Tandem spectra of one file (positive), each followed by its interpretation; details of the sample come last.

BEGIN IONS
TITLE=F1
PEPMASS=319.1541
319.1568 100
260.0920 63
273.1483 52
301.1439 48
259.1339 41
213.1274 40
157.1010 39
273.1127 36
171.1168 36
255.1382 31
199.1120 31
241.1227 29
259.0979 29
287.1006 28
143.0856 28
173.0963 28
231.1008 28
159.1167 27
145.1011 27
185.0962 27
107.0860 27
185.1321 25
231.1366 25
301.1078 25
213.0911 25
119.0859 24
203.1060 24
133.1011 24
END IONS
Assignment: Likely formula C18H22O5 ([M+H]+, ion C18H23O5+). Estimated probability 0.84. tR 372 s.
Peak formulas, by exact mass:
- m/z 319.1568 C18H23O5+ (precursor)
- m/z 301.1439 C18H21O4+ loss of H2O
- m/z 273.1127 C16H17O4+ loss of C2H6O
- m/z 259.1339 C16H19O3+ loss of C2H4O2
- m/z 259.0979 C15H15O4+ loss of C3H8O
- m/z 255.1382 C17H19O2+ loss of CH2O2 + H2O
- m/z 241.1227 C16H17O2+ loss of C2H6O3
- m/z 213.1274 C15H17O+
- m/z 213.0911 C14H13O2+
- m/z 199.1120 C14H15O+
- m/z 185.1321 C14H17+
- m/z 185.0962 C13H13O+
- m/z 173.0963 C12H13O+
- m/z 171.1168 C13H15+
- m/z 159.1167 C12H15+
- m/z 157.1010 C12H13+
- m/z 145.1011 C11H13+
- m/z 143.0856 C11H11+
- m/z 119.0859 C9H11+
- m/z 107.0860 C8H11+

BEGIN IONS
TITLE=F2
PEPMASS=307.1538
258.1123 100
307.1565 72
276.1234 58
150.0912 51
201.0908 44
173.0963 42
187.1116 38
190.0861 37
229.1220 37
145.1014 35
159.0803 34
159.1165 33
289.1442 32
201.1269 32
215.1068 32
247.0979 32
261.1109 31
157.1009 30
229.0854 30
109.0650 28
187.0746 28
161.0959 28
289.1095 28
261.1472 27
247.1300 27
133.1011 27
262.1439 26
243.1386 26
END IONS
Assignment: Likely formula C17H22O5 ([M+H]+, ion C17H23O5+). Estimated probability 0.89. tR 373 s.
Peak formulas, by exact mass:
- m/z 307.1565 C17H23O5+ (precursor)
- m/z 289.1442 C17H21O4+ loss of H2O
- m/z 247.0979 C14H15O4+ loss of C3H8O
- m/z 243.1386 C16H19O2+ loss of CH2O2 + H2O
- m/z 215.1068 C14H15O2+ loss of C3H8O3
- m/z 201.0908 C13H13O2+
- m/z 187.1116 C13H15O+
- m/z 173.0963 C12H13O+
- m/z 161.0959 C11H13O+
- m/z 159.1165 C12H15+
- m/z 159.0803 C11H11O+
- m/z 157.1009 C12H13+
- m/z 145.1014 C11H13+
- m/z 109.0650 C7H9O+

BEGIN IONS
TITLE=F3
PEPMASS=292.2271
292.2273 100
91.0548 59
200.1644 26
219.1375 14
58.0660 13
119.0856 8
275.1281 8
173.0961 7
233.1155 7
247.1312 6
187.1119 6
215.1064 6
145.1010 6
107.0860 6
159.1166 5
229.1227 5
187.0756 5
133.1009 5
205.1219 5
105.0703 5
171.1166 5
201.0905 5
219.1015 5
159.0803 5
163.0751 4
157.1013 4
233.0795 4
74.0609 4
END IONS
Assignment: Likely formula C18H30NO2 ([M]+, ion C18H30NO2+). Estimated probability 0.85. tR 374 s.
Peak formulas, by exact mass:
- m/z 292.2273 C18H30NO2+ (precursor)
- m/z 200.1644 C11H22NO2+ loss of C7H8
- m/z 163.0751 C10H11O2+
- m/z 159.1166 C12H15+
- m/z 159.0803 C11H11O+
- m/z 157.1013 C12H13+
- m/z 145.1010 C11H13+
- m/z 119.0856 C9H11+
- m/z 107.0860 C8H11+
- m/z 105.0703 C8H9+
- m/z 91.0548 C7H7+
- m/z 74.0609 C3H8NO+
- m/z 58.0660 C3H8N+
Ranked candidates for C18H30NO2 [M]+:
- C[N+](C)(CCCCCCCCC(=O)O)Cc1ccccc1 (in silico) 17%
- other 83%

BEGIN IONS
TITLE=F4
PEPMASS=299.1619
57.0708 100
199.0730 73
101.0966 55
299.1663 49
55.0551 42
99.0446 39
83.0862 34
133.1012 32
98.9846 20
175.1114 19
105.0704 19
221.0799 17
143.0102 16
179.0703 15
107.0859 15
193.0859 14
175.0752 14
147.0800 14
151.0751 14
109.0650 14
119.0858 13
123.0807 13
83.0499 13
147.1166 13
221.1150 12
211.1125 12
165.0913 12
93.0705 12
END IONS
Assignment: [M+H]+ of C12H27O6P; probably Bis(2-butoxyethyl) hydrogen phosphate, CCCCOCCOP(=O)(O)OCCOCCCC or a near isomer. Estimated probability 0.83. tR 376 s.
Peak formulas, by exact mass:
- m/z 299.1663 C12H28O6P+ (precursor)
- m/z 199.0730 C6H16O5P+
- m/z 165.0913 C10H13O2+
- m/z 151.0751 C9H11O2+
- m/z 147.1166 C11H15+
- m/z 147.0800 C10H11O+
- m/z 143.0102 C2H8O5P+
- m/z 119.0858 C9H11+
- m/z 109.0650 C7H9O+
- m/z 107.0859 C8H11+
- m/z 105.0704 C8H9+
- m/z 101.0966 C6H13O+
- m/z 99.0446 C5H7O2+
- m/z 98.9846 H4O4P+
- m/z 93.0705 C7H9+
- m/z 83.0862 C6H11+
- m/z 83.0499 C5H7O+
- m/z 57.0708 C4H9+
- m/z 55.0551 C4H7+
Ranked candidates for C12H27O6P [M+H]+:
- Bis(2-butoxyethyl) hydrogen phosphate, CCCCOCCOP(=O)(O)OCCOCCCC 43%
- other 57%

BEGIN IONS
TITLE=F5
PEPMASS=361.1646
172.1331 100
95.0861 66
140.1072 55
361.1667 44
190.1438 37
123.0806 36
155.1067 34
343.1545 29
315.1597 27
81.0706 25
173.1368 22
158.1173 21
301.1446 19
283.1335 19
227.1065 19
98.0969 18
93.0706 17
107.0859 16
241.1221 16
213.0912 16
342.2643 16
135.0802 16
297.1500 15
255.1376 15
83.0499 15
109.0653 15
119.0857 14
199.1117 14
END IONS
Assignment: Likely formula C20H24O6 ([M+H]+, ion C20H25O6+). Estimated probability 0.86. tR 377 s.
Peak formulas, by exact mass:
- m/z 361.1667 C20H25O6+ (precursor)
- m/z 343.1545 C20H23O5+ loss of H2O
- m/z 315.1597 C19H23O4+ loss of CH2O2
- m/z 301.1446 C18H21O4+ loss of C2H4O2
- m/z 297.1500 C19H21O3+ loss of CH2O2 + H2O
- m/z 283.1335 C18H19O3+ loss of C2H6O3
- m/z 241.1221 C16H17O2+
- m/z 227.1065 C15H15O2+
- m/z 213.0912 C14H13O2+
- m/z 199.1117 C14H15O+
- m/z 155.1067 C9H15O2+
- m/z 135.0802 C9H11O+
- m/z 119.0857 C9H11+
- m/z 109.0653 C7H9O+
- m/z 107.0859 C8H11+
- m/z 95.0861 C7H11+
- m/z 93.0706 C7H9+
- m/z 83.0499 C5H7O+
- m/z 81.0706 C6H9+

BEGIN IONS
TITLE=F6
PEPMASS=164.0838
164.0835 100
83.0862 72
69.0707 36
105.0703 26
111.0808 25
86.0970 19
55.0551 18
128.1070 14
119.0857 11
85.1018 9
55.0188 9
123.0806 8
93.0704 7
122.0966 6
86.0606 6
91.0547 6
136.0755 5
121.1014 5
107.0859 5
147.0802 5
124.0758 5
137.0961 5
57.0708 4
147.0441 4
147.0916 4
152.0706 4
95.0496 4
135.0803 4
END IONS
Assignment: Losses from the precursor: HCl to 128.1070. Low-mass fragments fit 128.1070 C7H14NO+, 119.0857 C9H11+, 111.0808 C7H11O+, 107.0859 C8H11+, 105.0703 C8H9+, 95.0496 C6H7O+, 93.0704 C7H9+, 91.0547 C7H7+, 86.0970 C5H12N+, 86.0606 C4H8NO+, 85.1018 C6H13+, 83.0862 C6H11+, 69.0707 C5H9+. Often a marker: 86.0970 (leucine or isoleucine immonium); isomers are possible. No confident formula. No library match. tR 378 s.

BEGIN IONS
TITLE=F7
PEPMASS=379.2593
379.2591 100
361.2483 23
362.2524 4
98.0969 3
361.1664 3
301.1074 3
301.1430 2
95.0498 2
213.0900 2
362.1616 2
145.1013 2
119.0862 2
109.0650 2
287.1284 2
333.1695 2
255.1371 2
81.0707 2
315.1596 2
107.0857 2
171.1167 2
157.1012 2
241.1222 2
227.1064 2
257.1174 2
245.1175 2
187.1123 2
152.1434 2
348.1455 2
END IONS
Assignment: Ion formula probably C21H35N2O4+. This scan alone may not settle the call. Estimated probability 0.71. tR 379 s.
Peak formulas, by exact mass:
- m/z 379.2591 C21H35N2O4+ (precursor)
- m/z 361.2483 C21H33N2O3+ loss of H2O
- m/z 187.1123 C13H15O+
- m/z 171.1167 C13H15+
- m/z 157.1012 C12H13+
- m/z 152.1434 C10H18N+
- m/z 145.1013 C11H13+
- m/z 119.0862 C9H11+
- m/z 109.0650 C7H9O+
- m/z 107.0857 C8H11+
- m/z 98.0969 C6H12N+
- m/z 95.0498 C6H7O+
- m/z 81.0707 C6H9+

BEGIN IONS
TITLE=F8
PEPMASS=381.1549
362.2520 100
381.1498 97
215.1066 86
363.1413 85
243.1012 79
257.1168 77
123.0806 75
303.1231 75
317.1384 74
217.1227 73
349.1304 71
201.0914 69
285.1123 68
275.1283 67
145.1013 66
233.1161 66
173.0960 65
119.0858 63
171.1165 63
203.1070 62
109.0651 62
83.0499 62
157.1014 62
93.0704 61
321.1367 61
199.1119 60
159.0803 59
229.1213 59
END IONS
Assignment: Ion formula probably C19H25O8+. Estimated probability 0.82. tR 379 s.
Peak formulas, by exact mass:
- m/z 349.1304 C18H21O7+ loss of CH4O
- m/z 317.1384 C18H21O5+ loss of CH2O2 + H2O
- m/z 303.1231 C17H19O5+ loss of C2H6O3
- m/z 285.1123 C17H17O4+ loss of C2H8O4
- m/z 275.1283 C16H19O4+
- m/z 217.1227 C14H17O2+
- m/z 215.1066 C14H15O2+
- m/z 203.1070 C13H15O2+
- m/z 201.0914 C13H13O2+
- m/z 199.1119 C14H15O+
- m/z 173.0960 C12H13O+
- m/z 171.1165 C13H15+
- m/z 159.0803 C11H11O+
- m/z 157.1014 C12H13+
- m/z 145.1013 C11H13+
- m/z 119.0858 C9H11+
- m/z 109.0651 C7H9O+
- m/z 93.0704 C7H9+
- m/z 83.0499 C5H7O+

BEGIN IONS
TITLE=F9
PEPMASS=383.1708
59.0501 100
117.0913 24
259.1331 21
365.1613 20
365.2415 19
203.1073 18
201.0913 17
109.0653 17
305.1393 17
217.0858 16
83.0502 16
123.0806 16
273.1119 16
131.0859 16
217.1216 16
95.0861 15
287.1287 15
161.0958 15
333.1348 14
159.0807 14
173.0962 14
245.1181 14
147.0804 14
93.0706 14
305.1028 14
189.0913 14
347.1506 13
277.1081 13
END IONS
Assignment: Likely formula C19H26O8 ([M+H]+, ion C19H27O8+). Estimated probability 0.87. tR 383 s.
Peak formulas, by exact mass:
- m/z 365.1613 C19H25O7+ loss of H2O
- m/z 347.1506 C19H23O6+ loss of 2 H2O
- m/z 333.1348 C18H21O6+ loss of CH6O2
- m/z 305.1393 C17H21O5+ loss of C2H6O3
- m/z 305.1028 C16H17O6+ loss of C3H10O2
- m/z 287.1287 C17H19O4+ loss of C2H8O4
- m/z 277.1081 C15H17O5+
- m/z 259.1331 C16H19O3+
- m/z 245.1181 C15H17O3+
- m/z 217.0858 C13H13O3+
- m/z 203.1073 C13H15O2+
- m/z 201.0913 C13H13O2+
- m/z 189.0913 C12H13O2+
- m/z 173.0962 C12H13O+
- m/z 161.0958 C11H13O+
- m/z 159.0807 C11H11O+
- m/z 147.0804 C10H11O+
- m/z 131.0859 C10H11+
- m/z 117.0913 C6H13O2+
- m/z 109.0653 C7H9O+
- m/z 95.0861 C7H11+
- m/z 93.0706 C7H9+
- m/z 83.0502 C5H7O+
- m/z 59.0501 C3H7O+

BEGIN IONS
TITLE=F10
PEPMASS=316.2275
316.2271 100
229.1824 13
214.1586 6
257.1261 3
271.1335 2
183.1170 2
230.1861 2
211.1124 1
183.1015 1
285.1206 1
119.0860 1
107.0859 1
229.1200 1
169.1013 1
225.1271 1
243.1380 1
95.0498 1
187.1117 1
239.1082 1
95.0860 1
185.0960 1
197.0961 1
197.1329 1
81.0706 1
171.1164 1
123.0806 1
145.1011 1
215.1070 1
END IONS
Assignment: Ion formula probably C20H30NO2+. tR 383 s.

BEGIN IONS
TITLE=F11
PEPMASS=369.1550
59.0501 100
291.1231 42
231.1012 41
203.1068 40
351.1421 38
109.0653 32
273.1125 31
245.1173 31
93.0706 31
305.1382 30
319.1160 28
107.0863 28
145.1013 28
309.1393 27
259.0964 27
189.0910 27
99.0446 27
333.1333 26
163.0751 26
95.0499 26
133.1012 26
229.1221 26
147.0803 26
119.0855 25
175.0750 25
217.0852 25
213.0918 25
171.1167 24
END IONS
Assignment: Likely formula C18H24O8 ([M+H]+, ion C18H25O8+). Estimated probability 0.90. tR 385 s.
Peak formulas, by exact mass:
- m/z 333.1333 C18H21O6+ loss of 2 H2O
- m/z 305.1382 C17H21O5+ loss of CH2O2 + H2O
- m/z 291.1231 C16H19O5+ loss of C2H6O3
- m/z 273.1125 C16H17O4+ loss of C2H8O4
- m/z 259.0964 C15H15O4+
- m/z 245.1173 C15H17O3+
- m/z 229.1221 C15H17O2+
- m/z 203.1068 C13H15O2+
- m/z 189.0910 C12H13O2+
- m/z 175.0750 C11H11O2+
- m/z 171.1167 C13H15+
- m/z 163.0751 C10H11O2+
- m/z 147.0803 C10H11O+
- m/z 145.1013 C11H13+
- m/z 119.0855 C9H11+
- m/z 109.0653 C7H9O+
- m/z 107.0863 C8H11+
- m/z 99.0446 C5H7O2+
- m/z 95.0499 C6H7O+
- m/z 93.0706 C7H9+
- m/z 59.0501 C3H7O+

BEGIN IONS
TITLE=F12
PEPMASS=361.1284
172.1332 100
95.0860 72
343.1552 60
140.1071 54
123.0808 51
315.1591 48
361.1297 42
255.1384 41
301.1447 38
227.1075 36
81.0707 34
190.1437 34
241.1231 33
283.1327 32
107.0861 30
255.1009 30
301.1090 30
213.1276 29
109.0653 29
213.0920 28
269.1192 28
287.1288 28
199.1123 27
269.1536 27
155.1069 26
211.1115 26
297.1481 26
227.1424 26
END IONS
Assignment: Ion formula probably C19H21O7+. Estimated probability 0.82. tR 385 s.
Peak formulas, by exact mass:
- m/z 361.1297 C19H21O7+ (precursor)
- m/z 301.1090 C17H17O5+ loss of C2H4O2
- m/z 287.1288 C17H19O4+ loss of C2H2O3
- m/z 283.1327 C18H19O3+ loss of CH2O4
- m/z 255.1384 C17H19O2+
- m/z 241.1231 C16H17O2+
- m/z 227.1075 C15H15O2+
- m/z 213.1276 C15H17O+
- m/z 213.0920 C14H13O2+
- m/z 211.1115 C15H15O+
- m/z 199.1123 C14H15O+
- m/z 155.1069 C9H15O2+
- m/z 109.0653 C7H9O+
- m/z 107.0861 C8H11+
- m/z 95.0860 C7H11+
- m/z 81.0707 C6H9+

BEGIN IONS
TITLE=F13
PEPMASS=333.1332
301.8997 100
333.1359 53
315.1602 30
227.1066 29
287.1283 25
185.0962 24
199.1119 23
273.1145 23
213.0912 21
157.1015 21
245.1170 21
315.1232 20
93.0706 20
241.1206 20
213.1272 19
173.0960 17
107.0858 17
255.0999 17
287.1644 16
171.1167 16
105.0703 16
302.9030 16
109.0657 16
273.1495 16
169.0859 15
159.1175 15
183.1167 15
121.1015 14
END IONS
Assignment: The ion is C18H21O6+. Estimated probability 0.97. tR 387 s.
Peak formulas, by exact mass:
- m/z 333.1359 C18H21O6+ (precursor)
- m/z 315.1232 C18H19O5+ loss of H2O
- m/z 287.1283 C17H19O4+ loss of CH2O2
- m/z 227.1066 C15H15O2+
- m/z 213.1272 C15H17O+
- m/z 213.0912 C14H13O2+
- m/z 199.1119 C14H15O+
- m/z 185.0962 C13H13O+
- m/z 183.1167 C14H15+
- m/z 173.0960 C12H13O+
- m/z 171.1167 C13H15+
- m/z 169.0859 C9H13O3+
- m/z 159.1175 C12H15+
- m/z 157.1015 C12H13+
- m/z 109.0657 C7H9O+
- m/z 107.0858 C8H11+
- m/z 105.0703 C8H9+
- m/z 93.0706 C7H9+

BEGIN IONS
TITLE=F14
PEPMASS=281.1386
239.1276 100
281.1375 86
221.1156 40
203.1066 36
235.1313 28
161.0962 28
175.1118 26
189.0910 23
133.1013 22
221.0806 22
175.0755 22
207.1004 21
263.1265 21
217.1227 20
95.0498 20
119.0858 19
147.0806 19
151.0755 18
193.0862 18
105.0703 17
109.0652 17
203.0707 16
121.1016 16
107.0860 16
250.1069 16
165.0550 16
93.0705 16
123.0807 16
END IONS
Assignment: Losses from the precursor: C2H2O to 239.1276, CH2O2 + H2O to 217.1227, C6H10O5 to 119.0858. Low-mass fragments fit 119.0858 C9H11+, 109.0652 C7H9O+, 107.0860 C8H11+, 105.0703 C8H9+, 95.0498 C6H7O+, 93.0705 C7H9+. No confident formula. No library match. tR 388 s.

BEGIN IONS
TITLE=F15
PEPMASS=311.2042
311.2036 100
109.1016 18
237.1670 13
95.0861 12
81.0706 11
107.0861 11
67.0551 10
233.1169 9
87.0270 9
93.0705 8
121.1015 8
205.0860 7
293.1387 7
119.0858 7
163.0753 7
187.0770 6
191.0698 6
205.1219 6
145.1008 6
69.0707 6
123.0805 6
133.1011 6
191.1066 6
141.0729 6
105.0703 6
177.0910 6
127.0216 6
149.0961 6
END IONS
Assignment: Tentative formulas, best first: C18H31O2S+ (63% of fragment height). Under C18H31O2S+: peaks explained: 237.1670 C15H25S+, 205.1219 C13H17O2+, 191.1066 C12H15O2+, 177.0910 C11H13O2+, 163.0753 C10H11O2+, 149.0961 C10H13O+, 145.1008 C11H13+, 141.0729 C8H13S+, 127.0216 C6H7OS+, 119.0858 C9H11+, 109.1016 C8H13+, 107.0861 C8H11+, 105.0703 C8H9+, 95.0861 C7H11+, 93.0705 C7H9+, 87.0270 C4H7S+, 81.0706 C6H9+, 69.0707 C5H9+, 67.0551 C5H7+. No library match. tR 389 s.

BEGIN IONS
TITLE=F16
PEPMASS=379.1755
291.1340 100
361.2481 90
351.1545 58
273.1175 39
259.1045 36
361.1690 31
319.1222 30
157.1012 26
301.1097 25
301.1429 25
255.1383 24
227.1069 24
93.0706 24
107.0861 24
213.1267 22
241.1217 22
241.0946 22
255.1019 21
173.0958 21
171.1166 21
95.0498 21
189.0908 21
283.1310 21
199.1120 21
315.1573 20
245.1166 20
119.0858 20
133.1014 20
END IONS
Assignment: Likely formula C20H26O7 ([M+H]+, ion C20H27O7+). tR 390 s.

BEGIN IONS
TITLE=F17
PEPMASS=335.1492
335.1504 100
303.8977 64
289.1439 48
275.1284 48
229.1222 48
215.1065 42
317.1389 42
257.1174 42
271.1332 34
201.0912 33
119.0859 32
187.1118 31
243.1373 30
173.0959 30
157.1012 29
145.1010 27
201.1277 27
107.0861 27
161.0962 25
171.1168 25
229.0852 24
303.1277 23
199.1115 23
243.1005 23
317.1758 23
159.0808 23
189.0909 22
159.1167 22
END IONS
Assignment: The ion is C18H23O6+. Estimated probability 1.00. tR 390 s.
Peak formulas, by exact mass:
- m/z 335.1504 C18H23O6+ (precursor)
- m/z 317.1389 C18H21O5+ loss of H2O
- m/z 289.1439 C17H21O4+ loss of CH2O2
- m/z 275.1284 C16H19O4+ loss of C2H4O2
- m/z 271.1332 C17H19O3+ loss of CH2O2 + H2O
- m/z 257.1174 C16H17O3+ loss of C2H6O3
- m/z 229.1222 C15H17O2+
- m/z 215.1065 C14H15O2+
- m/z 201.1277 C14H17O+
- m/z 201.0912 C13H13O2+
- m/z 199.1115 C14H15O+
- m/z 189.0909 C12H13O2+
- m/z 187.1118 C13H15O+
- m/z 173.0959 C12H13O+
- m/z 171.1168 C13H15+
- m/z 161.0962 C11H13O+
- m/z 159.1167 C12H15+
- m/z 159.0808 C11H11O+
- m/z 157.1012 C12H13+
- m/z 145.1010 C11H13+
- m/z 119.0859 C9H11+
- m/z 107.0861 C8H11+

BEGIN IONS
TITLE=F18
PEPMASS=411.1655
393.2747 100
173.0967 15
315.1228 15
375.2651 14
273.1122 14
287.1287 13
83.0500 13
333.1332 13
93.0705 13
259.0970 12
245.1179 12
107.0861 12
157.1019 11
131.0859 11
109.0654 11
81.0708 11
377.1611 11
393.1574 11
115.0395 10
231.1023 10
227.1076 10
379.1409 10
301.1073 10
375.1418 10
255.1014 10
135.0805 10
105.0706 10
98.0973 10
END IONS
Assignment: Likely formula C20H26O9 ([M+H]+, ion C20H27O9+). Estimated probability 0.86. tR 392 s.
Peak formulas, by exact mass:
- m/z 379.1409 C19H23O8+ loss of CH4O
- m/z 333.1332 C18H21O6+ loss of C2H6O3
- m/z 315.1228 C18H19O5+ loss of C2H8O4
- m/z 301.1073 C17H17O5+
- m/z 287.1287 C17H19O4+
- m/z 273.1122 C16H17O4+
- m/z 259.0970 C15H15O4+
- m/z 245.1179 C15H17O3+
- m/z 231.1023 C14H15O3+
- m/z 227.1076 C15H15O2+
- m/z 173.0967 C12H13O+
- m/z 157.1019 C12H13+
- m/z 135.0805 C9H11O+
- m/z 131.0859 C10H11+
- m/z 115.0395 C5H7O3+
- m/z 109.0654 C7H9O+
- m/z 107.0861 C8H11+
- m/z 105.0706 C8H9+
- m/z 93.0705 C7H9+
- m/z 83.0500 C5H7O+
- m/z 81.0708 C6H9+

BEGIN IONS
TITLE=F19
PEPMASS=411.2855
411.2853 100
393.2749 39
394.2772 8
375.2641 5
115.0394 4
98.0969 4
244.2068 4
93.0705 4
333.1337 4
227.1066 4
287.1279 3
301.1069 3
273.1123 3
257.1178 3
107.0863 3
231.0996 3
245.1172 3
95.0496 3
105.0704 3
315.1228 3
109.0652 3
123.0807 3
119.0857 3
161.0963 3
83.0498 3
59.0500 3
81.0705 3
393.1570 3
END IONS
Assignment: Ion formula probably C22H39N2O5+. Estimated probability 0.75. tR 393 s.
Peak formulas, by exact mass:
- m/z 411.2853 C22H39N2O5+ (precursor)
- m/z 393.2749 C22H37N2O4+ loss of H2O
- m/z 375.2641 C22H35N2O3+ loss of 2 H2O
- m/z 244.2068 C17H26N+
- m/z 161.0963 C11H13O+
- m/z 119.0857 C9H11+
- m/z 115.0394 C5H7O3+
- m/z 109.0652 C7H9O+
- m/z 107.0863 C8H11+
- m/z 105.0704 C8H9+
- m/z 98.0969 C6H12N+
- m/z 95.0496 C6H7O+
- m/z 93.0705 C7H9+
- m/z 83.0498 C5H7O+
- m/z 81.0705 C6H9+
- m/z 59.0500 C3H7O+

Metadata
Source given for the study: environmental samples
Method: laboratory 12
Extract: PPL solid-phase extraction
Material: algae extract 15% in marine DOM
Project: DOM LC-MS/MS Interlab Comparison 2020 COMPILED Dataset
